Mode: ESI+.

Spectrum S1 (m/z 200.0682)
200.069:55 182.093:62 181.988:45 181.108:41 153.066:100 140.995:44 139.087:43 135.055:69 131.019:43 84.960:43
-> The ion is C7H15KNO3+. Another ion of the same compound would help confirm this. It comes off at 0.3 min.

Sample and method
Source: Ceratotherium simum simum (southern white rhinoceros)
Mass spectrometer: Q Exactive
Sample: extract: methanol-water (1:1); method: C18 reverse phase, positive ESI, Q Exactive; sex: male; health: healthy; material: feces
Study: SD Zoo - Rhino fecal samples 2019
Keywords: Rhino, fecal
Accession: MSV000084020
